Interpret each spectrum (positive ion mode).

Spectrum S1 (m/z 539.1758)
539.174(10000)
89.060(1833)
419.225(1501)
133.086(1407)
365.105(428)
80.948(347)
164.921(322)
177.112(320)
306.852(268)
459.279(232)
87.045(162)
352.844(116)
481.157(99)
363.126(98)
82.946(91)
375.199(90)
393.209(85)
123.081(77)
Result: By mass alone: 89.060 C4H9O2+, 87.045 C4H7O2+. It comes off at 0.7 min.

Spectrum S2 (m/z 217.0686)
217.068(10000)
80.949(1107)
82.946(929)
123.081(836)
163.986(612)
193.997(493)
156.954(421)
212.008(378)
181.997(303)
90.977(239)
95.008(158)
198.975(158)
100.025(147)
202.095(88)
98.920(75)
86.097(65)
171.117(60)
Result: Best ion formula, uncertain: C7H14NaO6+. A better scan would help confirm this. It comes off at 0.7 min.

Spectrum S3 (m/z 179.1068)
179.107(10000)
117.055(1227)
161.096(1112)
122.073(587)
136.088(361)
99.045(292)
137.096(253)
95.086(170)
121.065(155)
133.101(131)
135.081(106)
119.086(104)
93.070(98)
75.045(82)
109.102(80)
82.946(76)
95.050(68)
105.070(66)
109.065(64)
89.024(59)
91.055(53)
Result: Likely formula C11H14O2 ([M+H]+, ion C11H15O2+). (p = 0.87). It comes off at 0.8 min.
Peak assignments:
  75.045 C3H7O2+
  91.055 C7H7+ (C4H8O2 lost)
  93.070 C7H9+ (C4H6O2 lost)
  95.050 C6H7O+ (C5H8O lost)
  95.086 C7H11+ (C4H4O2 lost)
  99.045 C5H7O2+ (C6H8 lost)
  105.070 C8H9+ (C3H6O2 lost)
  109.065 C7H9O+ (C4H6O lost)
  109.102 C8H13+ (C3H2O2 lost)
  119.086 C9H11+ (C2H4O2 lost)
  121.065 C8H9O+ (C3H6O lost)
  122.073 C8H10O+•
  136.088 C9H12O+•
  161.096 C11H13O+ (H2O lost)
  179.107 C11H15O2+ precursor
Structure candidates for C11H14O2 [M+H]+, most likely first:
  CC12CCC(=O)C=C1CCCC2=O: 9%
  4,7a-dimethyl-2,3,6,7-tetrahydroindene-1,5-dione, CC1=C2CCC(=O)C2(C)CCC1=O: 4%
  5-acetyl-4,6,6-trimethylcyclohexa-2,4-dien-1-one, CC(=O)C1=C(C)C=CC(=O)C1(C)C: 3%
  other: 84%

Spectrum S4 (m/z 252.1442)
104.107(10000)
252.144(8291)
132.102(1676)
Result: Likely formula C10H22NO6 ([M]+, ion C10H22NO6+). (p = 0.79). It comes off at 0.8 min.
Peak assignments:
  104.107 C5H14NO+
  132.102 C6H14NO2+
  252.144 C10H22NO6+ precursor
Structure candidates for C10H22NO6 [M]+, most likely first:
  C[N+](C)(C)CCOC(=O)C(O)C(O)C(O)CO (in silico): 20%
  other: 80%

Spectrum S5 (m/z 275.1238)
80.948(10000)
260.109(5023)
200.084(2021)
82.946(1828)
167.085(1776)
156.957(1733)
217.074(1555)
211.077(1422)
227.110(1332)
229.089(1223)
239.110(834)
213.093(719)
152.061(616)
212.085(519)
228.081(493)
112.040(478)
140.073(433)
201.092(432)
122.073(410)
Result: The ion is C11H19N2O6+. A better scan would help confirm this. It comes off at 0.8 min.

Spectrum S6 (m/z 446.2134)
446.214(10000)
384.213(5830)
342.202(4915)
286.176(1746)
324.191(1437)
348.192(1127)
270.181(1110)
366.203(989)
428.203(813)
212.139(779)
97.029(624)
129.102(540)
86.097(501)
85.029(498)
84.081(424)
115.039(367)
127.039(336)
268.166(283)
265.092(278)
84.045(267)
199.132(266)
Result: Formula candidates: C19H32N3O9+ 0.85. The first would be C19H31N3O9 as [M+H]+. If C19H32N3O9+: main product ions: 428.203 C19H30N3O8+, 384.213 C18H30N3O6+, 366.203 C18H28N3O5+, 348.192 C18H26N3O4+, 342.202 C16H28N3O5+, 286.176 C13H24N3O4+, 270.181 C13H24N3O3+, 268.166 C13H22N3O3+, 265.092 C10H17O8+, 212.139 C10H18N3O2+, 129.102 C6H13N2O+, 127.039 C6H7O3+, 115.039 C5H7O3+, 97.029 C5H5O2+, 86.097 C5H12N+, 85.029 C4H5O2+, 84.081 C5H10N+, 84.045 C4H6NO+. Losses from the precursor: H2O to 428.203, C6H8O6 to 270.181. It comes off at 0.9 min.

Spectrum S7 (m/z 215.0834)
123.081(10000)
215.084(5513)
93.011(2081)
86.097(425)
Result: Formula candidates: C11H16ClO2+ 0.40. It comes off at 1.0 min.

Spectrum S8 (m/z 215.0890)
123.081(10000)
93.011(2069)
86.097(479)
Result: Formula candidates: C8H16NaO5+ 0.18. It comes off at 1.0 min.

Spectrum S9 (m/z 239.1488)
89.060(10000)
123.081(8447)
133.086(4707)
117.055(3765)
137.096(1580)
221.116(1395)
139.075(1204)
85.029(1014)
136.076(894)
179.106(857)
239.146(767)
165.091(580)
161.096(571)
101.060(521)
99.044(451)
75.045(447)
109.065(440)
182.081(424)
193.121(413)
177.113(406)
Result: [M+H]+ of C10H22O6; best candidate, uncertain: pentaethylene glycol, OCCOCCOCCOCCOCCO. (p = 0.60). It comes off at 1.1 min.
Peak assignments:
  75.045 C3H7O2+
  85.029 C4H5O2+
  89.060 C4H9O2+
  99.044 C5H7O2+
  101.060 C5H9O2+
  109.065 C7H9O+
  117.055 C5H9O3+
  139.075 C8H11O2+
  177.113 C8H17O4+ (C2H6O2 lost)
Structure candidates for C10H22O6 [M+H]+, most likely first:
  pentaethylene glycol, OCCOCCOCCOCCOCCO: 60%
  other: 40%

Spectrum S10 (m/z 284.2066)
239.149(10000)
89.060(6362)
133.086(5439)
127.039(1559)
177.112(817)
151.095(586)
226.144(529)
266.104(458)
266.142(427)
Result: Likely formula C12H26O6 ([M+NH4]+, ion C12H30NO6+). Class: Organooxygen compounds. (p = 0.89). It comes off at 1.2 min.
Peak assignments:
  89.060 C4H9O2+
  127.039 C6H7O3+
  239.149 C10H23O6+ (C2H7N lost)
Structure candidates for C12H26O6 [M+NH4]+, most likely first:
  3,6,9,12,15-Pentaoxaheptadecan-1-ol, CCOCCOCCOCCOCCOCCO: 41%
  other: 59%

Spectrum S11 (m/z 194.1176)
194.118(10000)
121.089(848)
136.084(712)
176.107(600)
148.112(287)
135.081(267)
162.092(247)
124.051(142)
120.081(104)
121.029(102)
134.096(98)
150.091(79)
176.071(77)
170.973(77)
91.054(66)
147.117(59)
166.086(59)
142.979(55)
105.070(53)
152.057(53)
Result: Likely formula C11H15NO2 ([M+H]+, ion C11H16NO2+). (p = 0.85). It comes off at 1.2 min.
Peak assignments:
  91.054 C7H7+
  105.070 C8H9+ (C3H7NO2 lost)
  120.081 C8H10N+ (C3H6O2 lost)
  121.029 C7H5O2+ (C4H11N lost)
  134.096 C9H12N+ (C2H4O2 lost)
  148.112 C10H14N+ (CH2O2 lost)
  150.091 C9H12NO+ (C2H4O lost)
  162.092 C10H12NO+ (CH4O lost)
  176.107 C11H14NO+ (H2O lost)
  194.118 C11H16NO2+ precursor

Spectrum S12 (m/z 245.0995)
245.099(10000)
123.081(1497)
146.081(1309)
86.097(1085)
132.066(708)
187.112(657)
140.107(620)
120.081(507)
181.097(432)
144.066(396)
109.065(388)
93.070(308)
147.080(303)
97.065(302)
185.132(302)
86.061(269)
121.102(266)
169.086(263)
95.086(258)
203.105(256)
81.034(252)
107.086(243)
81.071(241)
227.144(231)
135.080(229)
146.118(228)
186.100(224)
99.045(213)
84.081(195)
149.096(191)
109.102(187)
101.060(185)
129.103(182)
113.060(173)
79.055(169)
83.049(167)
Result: By mass alone: 147.080 C10H11O+, 140.107 C8H14NO+, 129.103 C6H13N2O+, 120.081 C8H10N+, 109.065 C7H9O+, 107.086 C8H11+, 101.060 C5H9O2+, 95.086 C7H11+, 93.070 C7H9+, 86.097 C5H12N+, 84.081 C5H10N+, 83.049 C5H7O+, 81.071 C6H9+, 81.034 C5H5O+, 79.055 C6H7+. It comes off at 1.2 min.

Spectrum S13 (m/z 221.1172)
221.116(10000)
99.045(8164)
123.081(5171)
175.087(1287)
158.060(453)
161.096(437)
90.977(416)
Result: Formula candidates: C13H17O3+ 0.94. If C13H17O3+: fragments: 161.096 C11H13O+, 99.045 C5H7O2+. It comes off at 1.2 min.

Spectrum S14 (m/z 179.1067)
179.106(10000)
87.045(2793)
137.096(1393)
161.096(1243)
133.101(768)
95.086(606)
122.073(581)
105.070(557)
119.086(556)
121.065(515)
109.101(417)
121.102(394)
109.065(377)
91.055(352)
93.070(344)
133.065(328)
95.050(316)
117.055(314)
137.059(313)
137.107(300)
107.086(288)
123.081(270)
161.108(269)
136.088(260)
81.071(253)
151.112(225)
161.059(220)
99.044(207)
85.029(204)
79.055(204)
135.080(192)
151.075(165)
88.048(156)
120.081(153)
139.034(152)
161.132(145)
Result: Likely formula C11H14O2 ([M+H]+, ion C11H15O2+). (p = 0.84). It comes off at 1.3 min.
Peak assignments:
  79.055 C6H7+
  81.071 C6H9+ (C5H6O2 lost)
  85.029 C4H5O2+ (C7H10 lost)
  87.045 C4H7O2+ (C7H8 lost)
  91.055 C7H7+ (C4H8O2 lost)
  93.070 C7H9+ (C4H6O2 lost)
  95.050 C6H7O+ (C5H8O lost)
  95.086 C7H11+ (C4H4O2 lost)
  99.044 C5H7O2+ (C6H8 lost)
  105.070 C8H9+ (C3H6O2 lost)
  107.086 C8H11+ (C3H4O2 lost)
  109.065 C7H9O+ (C4H6O lost)
  109.101 C8H13+ (C3H2O2 lost)
  119.086 C9H11+ (C2H4O2 lost)
  121.065 C8H9O+ (C3H6O lost)
  122.073 C8H10O+•
  133.065 C9H9O+ (C2H6O lost)
  137.059 C8H9O2+ (C3H6 lost)
  151.075 C9H11O2+ (C2H4 lost)
  151.112 C10H15O+ (CO lost)
  161.096 C11H13O+ (H2O lost)
  179.106 C11H15O2+ precursor

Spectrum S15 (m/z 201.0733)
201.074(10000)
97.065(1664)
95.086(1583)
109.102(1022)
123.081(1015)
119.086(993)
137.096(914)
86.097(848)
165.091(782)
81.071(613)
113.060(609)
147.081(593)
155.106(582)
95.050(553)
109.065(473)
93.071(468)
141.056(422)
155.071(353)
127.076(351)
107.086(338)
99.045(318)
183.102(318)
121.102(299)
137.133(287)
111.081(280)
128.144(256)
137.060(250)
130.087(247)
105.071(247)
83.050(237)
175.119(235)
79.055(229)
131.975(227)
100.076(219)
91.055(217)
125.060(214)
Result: By mass alone: 91.055 C7H7+. It comes off at 1.4 min.

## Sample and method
Source given for the study: environmental samples
Mass spectrometer: Q Exactive
Method: positive mode
Material: seawater dissolved organic matter
Extract: PPL solid-phase extraction
Title: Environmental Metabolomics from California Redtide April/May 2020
